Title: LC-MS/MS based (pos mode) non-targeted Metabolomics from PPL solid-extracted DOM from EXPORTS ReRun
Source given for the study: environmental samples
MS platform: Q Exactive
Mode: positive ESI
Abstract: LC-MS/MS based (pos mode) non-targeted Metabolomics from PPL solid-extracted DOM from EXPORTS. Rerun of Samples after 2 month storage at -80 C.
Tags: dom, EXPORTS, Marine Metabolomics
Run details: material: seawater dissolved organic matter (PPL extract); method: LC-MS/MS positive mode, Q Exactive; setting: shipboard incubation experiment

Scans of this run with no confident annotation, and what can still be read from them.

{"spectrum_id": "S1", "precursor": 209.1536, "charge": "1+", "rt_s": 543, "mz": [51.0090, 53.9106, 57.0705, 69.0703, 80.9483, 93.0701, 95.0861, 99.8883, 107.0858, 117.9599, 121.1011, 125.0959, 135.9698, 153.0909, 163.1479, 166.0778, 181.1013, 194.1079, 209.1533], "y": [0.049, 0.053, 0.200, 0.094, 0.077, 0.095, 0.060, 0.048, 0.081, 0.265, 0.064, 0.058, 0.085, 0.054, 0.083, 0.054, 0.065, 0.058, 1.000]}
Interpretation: Best ion formula, uncertain: C13H21O2+.
Ranked candidates for C13H20O2 [M+H]+: Carvyl propionate, C=C(C)C1CC=C(C)C(OC(=O)CC)C1: 0.09 | C=CCC12C(=O)OC(C)(C)C1CCC2C: 0.03 | not listed: 0.88
Peaks: 209.1533 C13H21O2+ (precursor) | 163.1479 C12H19+ (CH2O2 lost) | 153.0909 C9H13O2+ (C4H8 lost) | 125.0959 C8H13O+ (C5H8O lost) | 121.1011 C9H13+ (C4H8O2 lost) | 107.0858 C8H11+ | 95.0861 C7H11+ | 93.0701 C7H9+ | 69.0703 C5H9+ | 57.0705 C4H9+

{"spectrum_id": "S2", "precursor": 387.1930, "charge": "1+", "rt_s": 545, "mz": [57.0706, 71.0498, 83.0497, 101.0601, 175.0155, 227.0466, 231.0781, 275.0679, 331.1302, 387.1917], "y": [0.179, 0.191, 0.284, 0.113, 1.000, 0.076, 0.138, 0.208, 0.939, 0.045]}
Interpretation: Best ion formula, uncertain: C21H27N2O5+.
Peaks: 387.1917 C21H27N2O5+ (precursor) | 331.1302 C17H19N2O5+ (C4H8 lost) | 227.0466 C12H7N2O3+ | 101.0601 C5H9O2+ | 83.0497 C5H7O+ | 71.0498 C4H7O+ | 57.0706 C4H9+

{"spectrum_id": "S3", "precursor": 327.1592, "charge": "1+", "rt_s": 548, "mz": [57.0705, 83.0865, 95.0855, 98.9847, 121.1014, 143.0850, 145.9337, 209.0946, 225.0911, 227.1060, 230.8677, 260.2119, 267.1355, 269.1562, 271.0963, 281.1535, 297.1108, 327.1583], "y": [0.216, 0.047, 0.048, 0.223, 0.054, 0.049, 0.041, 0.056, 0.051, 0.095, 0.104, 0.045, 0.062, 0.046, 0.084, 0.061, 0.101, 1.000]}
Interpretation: Best ion formula, uncertain: C20H23O4+. A better scan would help confirm this.

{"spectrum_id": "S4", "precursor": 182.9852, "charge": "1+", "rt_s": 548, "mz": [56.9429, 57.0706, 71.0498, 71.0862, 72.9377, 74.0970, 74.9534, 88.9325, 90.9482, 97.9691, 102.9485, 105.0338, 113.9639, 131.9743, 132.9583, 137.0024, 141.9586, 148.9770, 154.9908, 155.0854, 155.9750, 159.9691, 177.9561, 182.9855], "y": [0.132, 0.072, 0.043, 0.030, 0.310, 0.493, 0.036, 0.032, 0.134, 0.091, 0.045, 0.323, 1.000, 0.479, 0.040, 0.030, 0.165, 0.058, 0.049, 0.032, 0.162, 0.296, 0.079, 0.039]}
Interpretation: Likely inorganic or metal-containing ion.

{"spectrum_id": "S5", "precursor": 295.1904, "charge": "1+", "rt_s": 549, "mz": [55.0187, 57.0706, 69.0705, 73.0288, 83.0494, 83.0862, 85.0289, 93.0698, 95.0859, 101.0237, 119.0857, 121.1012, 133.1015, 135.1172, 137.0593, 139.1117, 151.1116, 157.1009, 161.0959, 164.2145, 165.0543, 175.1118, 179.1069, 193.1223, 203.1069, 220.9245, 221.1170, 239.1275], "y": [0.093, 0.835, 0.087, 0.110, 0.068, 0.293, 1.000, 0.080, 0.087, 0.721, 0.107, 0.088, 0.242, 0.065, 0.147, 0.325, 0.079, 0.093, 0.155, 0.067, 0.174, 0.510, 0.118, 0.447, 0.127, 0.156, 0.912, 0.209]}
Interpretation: Ion C17H27O4+, likely [M+H]+ of C17H26O4; structure open.
Peaks: 239.1275 C13H19O4+ (C4H8 lost) | 221.1170 C13H17O3+ (C4H10O lost) | 193.1223 C12H17O2+ | 179.1069 C11H15O2+ | 175.1118 C12H15O+ | 165.0543 C9H9O3+ | 161.0959 C11H13O+ | 157.1009 C12H13+ | 151.1116 C10H15O+ | 139.1117 C9H15O+ | 137.0593 C8H9O2+ | 135.1172 C10H15+ | 133.1015 C10H13+ | 121.1012 C9H13+ | 119.0857 C9H11+ | 101.0237 C4H5O3+ | 95.0859 C7H11+ | 93.0698 C7H9+ | 85.0289 C4H5O2+ | 83.0862 C6H11+ | 83.0494 C5H7O+ | 73.0288 C3H5O2+ | 69.0705 C5H9+ | 57.0706 C4H9+ | 55.0187 C3H3O+

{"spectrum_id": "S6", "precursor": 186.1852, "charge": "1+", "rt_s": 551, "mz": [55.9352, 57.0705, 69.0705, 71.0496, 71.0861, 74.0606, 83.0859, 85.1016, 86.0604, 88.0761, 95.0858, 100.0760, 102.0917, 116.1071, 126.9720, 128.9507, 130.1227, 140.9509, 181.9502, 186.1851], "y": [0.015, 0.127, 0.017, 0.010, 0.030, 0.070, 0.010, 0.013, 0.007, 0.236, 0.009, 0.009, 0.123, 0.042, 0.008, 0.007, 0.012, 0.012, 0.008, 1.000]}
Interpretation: [M+H]+ of C11H23NO; probably undecanamide, CCCCCCCCCCC(N)=O or a near isomer.
Ranked candidates for C11H23NO [M+H]+: undecanamide, CCCCCCCCCCC(N)=O: 0.73 | not listed: 0.27
Peaks: 186.1851 C11H24NO+ (precursor) | 130.1227 C7H16NO+ (C4H8 lost) | 116.1071 C6H14NO+ (C5H10 lost) | 102.0917 C5H12NO+ (C6H12 lost) | 88.0761 C4H10NO+ (C7H14 lost) | 85.1016 C6H13+ | 83.0859 C6H11+ | 74.0606 C3H8NO+ | 71.0861 C5H11+ | 71.0496 C4H7O+ | 69.0705 C5H9+ | 57.0705 C4H9+

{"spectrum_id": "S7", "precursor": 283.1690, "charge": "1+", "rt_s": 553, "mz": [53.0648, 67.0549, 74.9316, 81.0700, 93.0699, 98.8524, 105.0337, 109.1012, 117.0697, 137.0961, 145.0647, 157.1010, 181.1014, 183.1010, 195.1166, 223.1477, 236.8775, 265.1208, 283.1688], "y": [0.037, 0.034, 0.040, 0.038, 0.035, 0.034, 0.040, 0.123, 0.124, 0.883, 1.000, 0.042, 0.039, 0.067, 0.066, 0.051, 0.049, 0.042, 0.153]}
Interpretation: Ion C19H23O2+, likely [M+H]+ of C19H22O2; structure open.
Peaks: 283.1688 C19H23O2+ (precursor) | 223.1477 C17H19+ (C2H4O2 lost) | 195.1166 C15H15+ (C4H8O2 lost) | 157.1010 C12H13+ | 145.0647 C10H9O+ | 137.0961 C9H13O+ | 117.0697 C9H9+ | 109.1012 C8H13+ | 105.0337 C7H5O+

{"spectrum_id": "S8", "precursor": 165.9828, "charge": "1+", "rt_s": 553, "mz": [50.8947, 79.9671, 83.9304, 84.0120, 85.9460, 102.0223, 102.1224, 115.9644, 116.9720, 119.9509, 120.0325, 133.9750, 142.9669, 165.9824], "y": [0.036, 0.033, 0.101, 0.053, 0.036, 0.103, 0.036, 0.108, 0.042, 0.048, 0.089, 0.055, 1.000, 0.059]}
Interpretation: Likely inorganic or metal-containing ion.
